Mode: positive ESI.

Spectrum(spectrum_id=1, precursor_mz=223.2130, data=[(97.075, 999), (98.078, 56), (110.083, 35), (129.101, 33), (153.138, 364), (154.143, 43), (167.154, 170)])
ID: Likely formula C14H27N2 ([M]+, ion C14H27N2+). Class: Azoles. Retention time: 370 s.
Annotated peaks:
m/z 97.075 C5H9N2+
m/z 153.138 C9H17N2+
m/z 167.154 C10H19N2+
Ranked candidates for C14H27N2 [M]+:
1-butyl-2-ethyl-3-pentylimidazol-3-ium, CCCCC[n+]1ccn(CCCC)c1CC (0.44)
none of these (0.56)

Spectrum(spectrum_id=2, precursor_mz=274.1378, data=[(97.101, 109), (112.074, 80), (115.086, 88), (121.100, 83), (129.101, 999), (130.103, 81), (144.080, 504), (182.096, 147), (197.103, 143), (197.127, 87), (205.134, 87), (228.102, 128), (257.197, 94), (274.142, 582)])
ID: Tentative composition C14H21NNaO3+. Another ion of the same compound would help confirm this. Retention time: 364 s.

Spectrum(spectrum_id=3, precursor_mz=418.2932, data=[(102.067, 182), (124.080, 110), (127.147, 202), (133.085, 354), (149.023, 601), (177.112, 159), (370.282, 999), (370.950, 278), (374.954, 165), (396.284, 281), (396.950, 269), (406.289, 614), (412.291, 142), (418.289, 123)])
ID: Formula candidates: C25H40NO4+ (score 0.77, explains 55%). Under C25H40NO4+: fragment formulas: 149.023 C8H5O3+, 127.147 C9H19+. Retention time: 376 s.

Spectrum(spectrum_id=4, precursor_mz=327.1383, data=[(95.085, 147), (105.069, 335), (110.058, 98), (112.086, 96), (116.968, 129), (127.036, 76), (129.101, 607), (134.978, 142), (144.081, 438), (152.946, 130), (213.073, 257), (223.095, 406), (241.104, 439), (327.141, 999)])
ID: No confident match or formula. Retention time: 394 s.

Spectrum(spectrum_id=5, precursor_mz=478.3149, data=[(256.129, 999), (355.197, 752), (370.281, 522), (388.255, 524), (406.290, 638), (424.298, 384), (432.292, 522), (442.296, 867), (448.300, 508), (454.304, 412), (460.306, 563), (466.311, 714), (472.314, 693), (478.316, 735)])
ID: Losses from the precursor: H2O to 460.306, 2 H2O to 442.296. Retention time: 375 s.

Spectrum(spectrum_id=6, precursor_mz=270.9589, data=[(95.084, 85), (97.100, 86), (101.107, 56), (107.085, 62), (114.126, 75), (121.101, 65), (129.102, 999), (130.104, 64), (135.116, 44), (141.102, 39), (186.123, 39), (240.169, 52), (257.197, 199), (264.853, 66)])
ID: Not annotated. Retention time: 374 s.

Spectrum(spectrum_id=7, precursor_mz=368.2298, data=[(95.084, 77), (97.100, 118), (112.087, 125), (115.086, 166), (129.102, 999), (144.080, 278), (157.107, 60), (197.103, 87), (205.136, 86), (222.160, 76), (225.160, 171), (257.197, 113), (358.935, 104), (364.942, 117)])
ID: Low-mass fragments fit 115.086 C5H11N2O+, 97.100 C7H13+. Retention time: 391 s.

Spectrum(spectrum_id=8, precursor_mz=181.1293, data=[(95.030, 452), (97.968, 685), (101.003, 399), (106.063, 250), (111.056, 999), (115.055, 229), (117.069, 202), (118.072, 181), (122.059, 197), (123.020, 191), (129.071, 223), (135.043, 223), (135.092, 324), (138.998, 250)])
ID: Unassigned. Retention time: 392 s.

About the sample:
Source: Photorhabdus or Xenorhabdus
MS platform: impact
Study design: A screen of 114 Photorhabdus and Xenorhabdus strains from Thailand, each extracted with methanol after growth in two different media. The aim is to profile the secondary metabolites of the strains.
Preparation in this study: Bacterial cultures grown in two media, extracted with methanol, analysed by LC-MS/MS on a Bruker impact qTOF.
Method: Bruker impact qTOF LC-MS/MS
Material: bacterial culture extract
Extract: methanol
Project: PhotoXeno Thai screen
Keywords: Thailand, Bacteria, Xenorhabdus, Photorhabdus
